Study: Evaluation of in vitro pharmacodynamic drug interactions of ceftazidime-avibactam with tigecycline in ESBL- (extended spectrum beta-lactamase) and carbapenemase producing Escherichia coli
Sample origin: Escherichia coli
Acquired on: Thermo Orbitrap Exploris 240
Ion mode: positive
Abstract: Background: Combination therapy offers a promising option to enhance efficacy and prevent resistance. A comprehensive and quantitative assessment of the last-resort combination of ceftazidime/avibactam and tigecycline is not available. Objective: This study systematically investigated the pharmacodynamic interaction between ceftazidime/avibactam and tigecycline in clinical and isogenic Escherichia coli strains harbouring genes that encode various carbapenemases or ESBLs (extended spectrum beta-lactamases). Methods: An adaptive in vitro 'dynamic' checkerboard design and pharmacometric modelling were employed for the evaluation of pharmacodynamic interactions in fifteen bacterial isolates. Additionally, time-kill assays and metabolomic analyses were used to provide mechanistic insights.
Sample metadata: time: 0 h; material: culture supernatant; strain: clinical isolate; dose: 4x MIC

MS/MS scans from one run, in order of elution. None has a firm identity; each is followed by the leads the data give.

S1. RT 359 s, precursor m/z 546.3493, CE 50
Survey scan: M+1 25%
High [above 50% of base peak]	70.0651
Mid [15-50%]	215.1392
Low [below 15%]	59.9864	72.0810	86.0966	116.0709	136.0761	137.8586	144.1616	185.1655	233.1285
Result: Low-mass fragments fit 116.0709 C5H10NO2+, 86.0966 C5H12N+, 72.0810 C4H10N+, 70.0651 C4H8N+. Often a marker: 70.0651 (proline immonium); isomers are possible. Formula: undetermined. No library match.

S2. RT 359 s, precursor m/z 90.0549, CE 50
High [above 50% of base peak]	44.0494 [C2H6N+ (loss of CH2O2)]
Low [below 15%]	45.3643	62.1615	62.3018	63.9032	72.5276	90.0548 [C3H8NO2+ precursor]
Result: C3H8NO2+; most likely C3H7NO2 as [M+H]+. No structure assigned. This scan alone may not settle the call. Confidence 0.78.
Candidates for C3H7NO2 [M+H]+, with the chance of each: Alanine, CC(N)C(=O)O: 31%; something else: 69%

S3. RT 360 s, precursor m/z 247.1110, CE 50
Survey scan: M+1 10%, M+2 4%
High [above 50% of base peak]	70.0651 [C4H8N+]
Low [below 15%]	247.1113 [C10H19N2O3S+ precursor]
Result: [M+H]+ of C10H18N2O3S; a weak lead is Methionylproline, CSCCC(N)C(=O)N1CCCC1C(=O)O or something close to it. Likely class: Carboxylic acids and derivatives. This scan alone may not settle the call. Confidence 0.68.
Candidates for C10H18N2O3S [M+H]+, with the chance of each: Methionylproline, CSCCC(N)C(=O)N1CCCC1C(=O)O: 68%; Prolyl-Methionine, CSCCC(NC(=O)C1CCCN1)C(=O)O: 4%; something else: 28%

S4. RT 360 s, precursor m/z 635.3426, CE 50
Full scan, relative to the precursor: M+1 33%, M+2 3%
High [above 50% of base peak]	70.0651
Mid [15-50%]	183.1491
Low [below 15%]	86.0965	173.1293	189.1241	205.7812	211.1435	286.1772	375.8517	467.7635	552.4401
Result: Low-mass fragments fit 86.0965 C5H12N+, 70.0651 C4H8N+. Often a marker: 70.0651 (proline immonium); isomers are possible. Tentative formulas, best first: C31H53N2NaO8P+, score 0.11. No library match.

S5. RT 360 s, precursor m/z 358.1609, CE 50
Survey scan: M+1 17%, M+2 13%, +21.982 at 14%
High [above 50% of base peak]	70.0651 [C4H8N+]
Mid [15-50%]	71.0684	84.0444 [C4H6NO+]	85.0395 [C3H5N2O+]	86.0964 [C5H12N+]	113.1073 [C6H13N2+]	141.1024 [C7H13N2O+]	188.1105	211.1080 [C10H15N2O3+]
Low [below 15%]	69.0699 [C5H9+]	102.0548 [C4H8NO2+]	127.0863 [C6H11N2O+]	139.0503 [C6H7N2O2+]	187.1069 [C8H15N2O3+]
Result: Ion formula probably C15H24N3O7+. Likely class: Carboxylic acids and derivatives. Confidence 0.73.

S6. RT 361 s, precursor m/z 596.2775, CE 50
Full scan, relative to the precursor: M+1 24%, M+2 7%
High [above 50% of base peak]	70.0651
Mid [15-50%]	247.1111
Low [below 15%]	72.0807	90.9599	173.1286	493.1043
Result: Low-mass fragments fit 173.1286 C8H17N2O2+, 70.0651 C4H8N+. Often a marker: 70.0651 (proline immonium); isomers are possible. Tentative formulas, best first: C23H42N5O13+, score 0.17. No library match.

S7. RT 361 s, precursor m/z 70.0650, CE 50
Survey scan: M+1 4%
High [above 50% of base peak]	70.0651 [C4H8N+ precursor]
Low [below 15%]	41.0385 [C3H5+ (loss of CH3N)]	43.0542 [C3H7+ (loss of HCN)]	68.0494
Result: Composition C4H8N+; not identified further. Possibly formed in the source. Confidence 0.99.

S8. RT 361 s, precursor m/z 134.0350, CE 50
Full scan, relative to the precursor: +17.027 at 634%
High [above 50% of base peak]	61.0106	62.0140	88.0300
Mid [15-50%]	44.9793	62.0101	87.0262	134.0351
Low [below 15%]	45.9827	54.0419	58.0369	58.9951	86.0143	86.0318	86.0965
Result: Composition C5H9O2S+; not identified further. What was isolated is the M+1 isotope of that ion.

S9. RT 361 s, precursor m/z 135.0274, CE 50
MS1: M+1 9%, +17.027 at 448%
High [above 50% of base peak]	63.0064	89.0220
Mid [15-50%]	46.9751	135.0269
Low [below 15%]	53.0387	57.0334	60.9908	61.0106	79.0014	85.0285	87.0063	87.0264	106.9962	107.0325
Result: Losses from the precursor: CH2O2 to 89.0220. Low-mass fragments fit 85.0285 C4H5O2+, 57.0334 C3H5O+. Formula: undetermined. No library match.

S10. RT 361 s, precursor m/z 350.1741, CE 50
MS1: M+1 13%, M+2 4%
High [above 50% of base peak]	72.0807 [C4H10N+]	173.1284 [C8H17N2O2+]
Mid [15-50%]	56.0494 [C3H6N+]	74.0599 [C3H8NO+]	101.0710 [C4H9N2O+]	128.1069 [C7H14NO+]
Low [below 15%]	55.0543 [C4H7+]	58.0651 [C3H8N+]	84.0445 [C4H6NO+]	104.0530	110.0965 [C7H12N+]	112.1123 [C7H14N+]	129.1022 [C6H13N2O+]	150.0583 [C5H12NO2S+]
Result: [M+H]+ of C14H27N3O5S; a weak lead is Thr-Val-Met, CSCCC(NC(=O)C(NC(=O)C(N)C(C)O)C(C)C)C(=O)O or something close to it. Confidence 0.68.
Candidates for C14H27N3O5S [M+H]+, with the chance of each: Thr-Val-Met, CSCCC(NC(=O)C(NC(=O)C(N)C(C)O)C(C)C)C(=O)O: 68%; Val-Thr-Met, CSCCC(NC(=O)C(NC(=O)C(N)C(C)C)C(C)O)C(=O)O: 5%; something else: 27%

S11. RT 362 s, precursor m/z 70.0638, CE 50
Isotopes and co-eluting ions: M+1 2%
High [above 50% of base peak]	70.0651 [C4H8N+ precursor]
Low [below 15%]	41.0385 [C3H5+ (loss of CH3N)]	43.0541 [C3H7+ (loss of HCN)]	68.0493
Result: Ion formula probably C4H8N+. Confidence 0.88.

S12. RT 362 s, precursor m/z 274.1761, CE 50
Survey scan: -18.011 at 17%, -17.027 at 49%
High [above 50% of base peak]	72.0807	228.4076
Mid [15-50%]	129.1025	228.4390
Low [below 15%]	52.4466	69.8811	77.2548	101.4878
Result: Ion formula probably C12H24N3O4+. Some main peaks are unassigned, so the spectrum may be mixed.

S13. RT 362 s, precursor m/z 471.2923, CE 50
High [above 50% of base peak]	70.0651 [C4H8N+]
Mid [15-50%]	86.0964 [C5H12N+]	183.1492 [C10H19N2O+]	211.1441 [C11H19N2O2+]
Low [below 15%]	56.0494	69.0698 [C5H9+]	95.0605	98.0601	112.1120 [C7H14N+]	253.1657 [C12H21N4O2+]	261.1445	314.2191 [C14H28N5O3+]	358.1971 [C16H28N3O6+]	427.3016
Result: Ion formula probably C21H39N6O6+. Confidence 0.53. The spectrum may be mixed.

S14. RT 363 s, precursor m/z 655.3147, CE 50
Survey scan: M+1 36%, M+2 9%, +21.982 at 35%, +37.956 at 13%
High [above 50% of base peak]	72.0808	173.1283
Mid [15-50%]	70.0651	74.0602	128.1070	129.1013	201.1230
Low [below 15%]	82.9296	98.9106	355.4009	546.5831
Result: Low-mass fragments fit 173.1283 C8H17N2O2+, 128.1070 C7H14NO+, 74.0602 C3H8NO+, 72.0808 C4H10N+, 70.0651 C4H8N+. Often a marker: 70.0651 (proline immonium); isomers are possible. Tentative formulas, best first: C25H47N6O14+, score 0.23. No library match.

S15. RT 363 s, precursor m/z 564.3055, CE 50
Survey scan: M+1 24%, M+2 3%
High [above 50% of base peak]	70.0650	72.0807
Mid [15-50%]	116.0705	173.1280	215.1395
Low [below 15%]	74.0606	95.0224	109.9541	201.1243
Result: Low-mass fragments fit 173.1280 C8H17N2O2+, 116.0705 C5H10NO2+, 72.0807 C4H10N+, 70.0650 C4H8N+. Often a marker: 70.0650 (proline immonium); isomers are possible. Formula: undetermined. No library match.
